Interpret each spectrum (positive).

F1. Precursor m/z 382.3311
big peaks: m/z 226.180 [C13H24NO2+],242.211 [C14H28NO2+],356.279,366.264,382.331 [C23H44NO3+ precursor]
mid-size peaks: m/z 81.071 [C6H9+],86.098,93.071 [C7H9+],95.086 [C7H11+],109.101 [C8H13+],130.051,148.062,170.118 [C9H16NO2+],197.079,227.187,295.227 [C18H31O3+ (C5H13N lost)],319.224,338.270 [C20H36NO3+ (C3H8 lost)]
Interpretation: Best ion formula, uncertain: C23H44NO3+. Confidence 0.79. Retention time: 277 s.

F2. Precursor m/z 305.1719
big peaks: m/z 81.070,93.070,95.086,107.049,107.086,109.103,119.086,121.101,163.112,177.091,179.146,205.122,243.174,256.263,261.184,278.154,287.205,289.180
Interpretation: Low-mass fragments fit 119.086 C9H11+, 107.086 C8H11+, 95.086 C7H11+, 93.070 C7H9+, 81.070 C6H9+. Retention time: 285 s.

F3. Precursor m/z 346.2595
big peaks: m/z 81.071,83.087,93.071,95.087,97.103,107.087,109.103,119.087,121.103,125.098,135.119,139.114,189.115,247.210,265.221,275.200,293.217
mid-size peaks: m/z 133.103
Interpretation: Best ion formula, uncertain: C18H36NO5+. This ion alone may not settle the call. Some main peaks are unassigned, so the spectrum may be mixed. Retention time: 280 s.

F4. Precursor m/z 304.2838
big peaks: m/z 256.263 [C16H34NO+ (CH4O2 lost)],304.284 [C17H38NO3+ precursor]
mid-size peaks: m/z 81.070 [C6H9+],88.077,95.086 [C7H11+],109.102 [C8H13+],122.081 [C4H12NO3+],251.200,257.267,287.203,288.202
small peaks: m/z 85.102 [C6H13+],107.086 [C8H11+],113.096 [C7H13O+],118.086 [C5H12NO2+],121.101,260.206,287.080
Interpretation: Best ion formula, uncertain: C17H38NO3+. Confidence 0.55. Retention time: 282 s.

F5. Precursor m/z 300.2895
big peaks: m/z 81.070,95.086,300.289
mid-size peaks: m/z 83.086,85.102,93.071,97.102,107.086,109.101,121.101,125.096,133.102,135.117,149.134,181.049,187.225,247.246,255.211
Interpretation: A weak lead: FA 18:1, C18H34O2, [M+NH4]+. Retention time: 269 s.

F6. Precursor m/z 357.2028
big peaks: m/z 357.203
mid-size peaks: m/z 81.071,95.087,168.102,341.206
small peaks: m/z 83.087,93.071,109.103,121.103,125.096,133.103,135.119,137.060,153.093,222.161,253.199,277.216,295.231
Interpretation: Best ion formula, uncertain: C20H30NaO4+. A better scan would help confirm this. Retention time: 271 s.

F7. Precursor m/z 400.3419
big peaks: m/z 244.191 [C13H26NO3+],400.342 [C23H46NO4+ precursor]
mid-size peaks: m/z 95.086 [C7H11+],226.180 [C13H24NO2+],245.194
small peaks: m/z 138.091 [C8H12NO+]
Interpretation: Best ion formula, uncertain: C23H46NO4+. A better scan would help confirm this. Confidence 0.87. Retention time: 279 s.

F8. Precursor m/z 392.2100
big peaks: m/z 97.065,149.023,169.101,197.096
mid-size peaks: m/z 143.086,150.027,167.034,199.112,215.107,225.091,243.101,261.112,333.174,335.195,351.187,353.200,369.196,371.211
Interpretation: Low-mass fragments fit 169.101 C13H13+, 143.086 C11H11+. Retention time: 281 s.

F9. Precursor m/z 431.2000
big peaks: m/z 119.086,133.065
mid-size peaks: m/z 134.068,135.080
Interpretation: Ranked ion formulas (unconfirmed): C23H31N2O4S+, score 0.38. Low-mass fragments fit 119.086 C9H11+. Retention time: 278 s.

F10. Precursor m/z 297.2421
big peaks: m/z 81.070 [C6H9+],83.086 [C6H11+],95.086 [C7H11+],109.101 [C8H13+],121.101,127.112 [C8H15O+],133.065 [C9H9O+],135.117,145.101 [C11H13+],261.221 [C18H29O+ (2 H2O lost)],279.231 [C18H31O2+ (H2O lost)]
mid-size peaks: m/z 93.070 [C7H9+],107.086 [C8H11+],134.068,147.117 [C11H15+],149.132 [C11H17+],233.226 [C17H29+ (CH2O2 + H2O lost)],280.235
Interpretation: Best ion formula, uncertain: C18H33O3+. A better scan would help confirm this. Confidence 0.89. Retention time: 275 s.

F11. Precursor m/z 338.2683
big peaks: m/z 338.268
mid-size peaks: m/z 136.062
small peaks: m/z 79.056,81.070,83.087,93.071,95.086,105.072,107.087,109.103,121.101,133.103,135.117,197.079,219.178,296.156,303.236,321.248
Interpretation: Best ion formula, uncertain: C20H36NO3+. This ion alone may not settle the call. Retention time: 283 s.

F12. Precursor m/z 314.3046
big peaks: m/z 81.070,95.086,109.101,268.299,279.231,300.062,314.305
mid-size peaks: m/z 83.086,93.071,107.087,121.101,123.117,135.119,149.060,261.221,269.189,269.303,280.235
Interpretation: Ion C19H40NO2+, likely [M+H]+ of C19H39NO2; structure open. Retention time: 277 s.

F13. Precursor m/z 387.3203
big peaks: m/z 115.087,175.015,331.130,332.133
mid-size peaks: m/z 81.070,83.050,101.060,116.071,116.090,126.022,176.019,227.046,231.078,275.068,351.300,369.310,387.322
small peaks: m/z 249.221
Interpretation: Composition C21H43N2O4+; not identified further. Retention time: 283 s.

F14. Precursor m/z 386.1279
big peaks: m/z 229.108 [C12H13N4O+],230.116 [C12H14N4O+•],231.123 [C12H15N4O+],295.226,386.128 [C18H20N5O3S+ precursor]
mid-size peaks: m/z 81.071 [C6H9+],95.050 [C6H7O+],95.086 [C7H11+],105.070 [C8H9+],108.045 [C6H6NO+],109.101 [C8H13+],126.022 [C2H8NO3S+],133.101,156.013,165.127,277.216,369.264
small peaks: m/z 320.151 [C18H18N5O+ (H2O2S lost)]
Interpretation: Best ion formula, uncertain: C18H20N5O3S+. Confidence 0.78. Retention time: 272 s.
Candidates for C18H19N5O3S [M+H]+, with the chance of each: COc1ccc(C)c(Nc2nccnc2NS(=O)(=O)c2cccc(N)c2)c1, p=0.13; none of these, p=0.87

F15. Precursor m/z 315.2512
big peaks: m/z 81.070 [C6H9+],95.086 [C7H11+],109.101 [C8H13+],121.101,123.117 [C9H15+],261.221 [C18H29O+ (3 H2O lost)],271.205,279.231 [C18H31O2+ (2 H2O lost)],280.235,300.062
mid-size peaks: m/z 83.086 [C6H11+],93.070 [C7H9+],107.086 [C8H11+],135.117,149.060,243.210 [C18H27+ (H8O4 lost)],268.299,301.066
Interpretation: Ion C18H35O4+, likely [M+H]+ of C18H34O4; structure open. Confidence 0.77. Retention time: 279 s.
Candidates for C18H34O4 [M+H]+, with the chance of each: 18-hydroxy-(9,10)-epoxy-octadecanoate, O=C(O)CCCCCCCC1OC1CCCCCCCCO, p=0.10; none of these, p=0.90

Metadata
Study organism: Homo sapiens
Mass spectrometer: Q Exactive
Preparation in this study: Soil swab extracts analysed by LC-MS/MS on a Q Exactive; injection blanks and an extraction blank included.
Run details: setting: pine forest; time: 14 days since placement; material: soil beneath corpse left hip; treatment: corpse decomposition; health: post rupture
Study: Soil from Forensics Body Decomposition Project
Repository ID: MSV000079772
